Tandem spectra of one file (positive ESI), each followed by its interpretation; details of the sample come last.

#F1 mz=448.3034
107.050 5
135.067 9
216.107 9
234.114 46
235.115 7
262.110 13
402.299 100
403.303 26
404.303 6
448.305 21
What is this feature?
Ion formula probably C26H42NO5+. It comes off at 6.8 min.
Peak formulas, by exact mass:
- 448.305 C26H42NO5+ precursor
- 402.299 C25H40NO3+ (CH2O2 lost)
- 262.110 C14H16NO4+ (C12H26O lost)
- 234.114 C13H16NO3+
- 135.067 C5H11O4+
- 107.050 C7H7O+

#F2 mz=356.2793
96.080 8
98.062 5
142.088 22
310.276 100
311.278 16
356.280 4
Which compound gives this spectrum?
Ion formula probably C20H38NO4+. It comes off at 6.6 min.
Peak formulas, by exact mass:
- 356.280 C20H38NO4+ precursor
- 310.276 C19H36NO2+ (CH2O2 lost)
- 142.088 C7H12NO2+
- 98.062 C5H8NO+
- 96.080 C6H10N+

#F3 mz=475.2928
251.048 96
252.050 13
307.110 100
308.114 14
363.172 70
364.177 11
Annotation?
C28H44O4P+; most likely C28H43O4P as [M+H]+. No structure assigned. Likely class: Organic phosphoric acids and derivatives. It comes off at 8.7 min.
Peak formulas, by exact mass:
- 363.172 C20H28O4P+ (C8H16 lost)
- 307.110 C16H20O4P+ (C12H24 lost)
Structure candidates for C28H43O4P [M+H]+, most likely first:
- bis(2,4-ditert-butylphenyl) hydrogen phosphate, CC(C)(C)c1ccc(OP(=O)(O)Oc2ccc(C(C)(C)C)cc2C(C)(C)C)c(C(C)(C)C)c1 30%
- bis(2,6-ditert-butylphenyl) hydrogen phosphate, CC(C)(C)c1cccc(C(C)(C)C)c1OP(=O)(O)Oc1c(C(C)(C)C)cccc1C(C)(C)C 7%
- CC(C)(C)CC(C)(C)c1ccc(OP(=O)(O)Oc2ccc(C(C)(C)CC(C)(C)C)cc2)cc1 4%
- bis(3,5-ditert-butylphenyl) hydrogen phosphate, CC(C)(C)c1cc(OP(=O)(O)Oc2cc(C(C)(C)C)cc(C(C)(C)C)c2)cc(C(C)(C)C)c1 3%
- something else 56%

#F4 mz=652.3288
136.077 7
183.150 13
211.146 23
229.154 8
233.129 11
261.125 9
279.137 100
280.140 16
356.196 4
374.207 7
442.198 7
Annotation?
C34H46N5O8+; most likely C34H45N5O8 as [M+H]+. No structure assigned. This scan alone may not settle the call. It comes off at 3.4 min.
Peak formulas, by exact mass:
- 261.125 C14H17N2O3+
- 233.129 C13H17N2O2+
- 229.154 C11H21N2O3+
- 211.146 C11H19N2O2+
- 183.150 C10H19N2O+
- 136.077 C8H10NO+
Structure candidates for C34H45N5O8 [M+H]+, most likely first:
- CC(C)CC(N)C(=O)N1CCCC1C(=O)NC(Cc1ccc(O)cc1)C(=O)N1CCCC1C(=O)NC(Cc1ccc(O)cc1)C(=O)O 33%
- CCC(C)C(N)C(=O)N1CCCC1C(=O)NC(Cc1ccc(O)cc1)C(=O)N1CCCC1C(=O)NC(Cc1ccc(O)cc1)C(=O)O (in silico) 4%
- something else 63%

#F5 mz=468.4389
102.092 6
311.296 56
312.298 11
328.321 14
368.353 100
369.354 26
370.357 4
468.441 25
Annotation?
[M+H]+ of C29H57NO3; a weak lead is CCCCCCCCCCCCCCCCCC(=O)OCCN1C(C)(C)CC(O)CC1(C)C or something close to it. Likely class: Fatty Acyls. It comes off at 9.3 min.
Peak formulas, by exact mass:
- 468.441 C29H58NO3+ precursor
- 368.353 C23H46NO2+ (C6H12O lost)
- 328.321 C20H42NO2+ (C9H16O lost)
- 311.296 C20H39O2+ (C9H19NO lost)
- 102.092 C5H12NO+
Structure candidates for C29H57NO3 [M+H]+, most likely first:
- CCCCCCCCCCCCCCCCCC(=O)OCCN1C(C)(C)CC(O)CC1(C)C 63%
- something else 37%

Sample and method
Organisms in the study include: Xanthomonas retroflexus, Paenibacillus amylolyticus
Acquired on: microTOF LC
Sample metadata: time: 24 h; extract: pooled methanol, butanol and ethyl acetate; medium: 50% tryptic soy agar
Title: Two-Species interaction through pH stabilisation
Keywords: Metabolomics, Bacteria
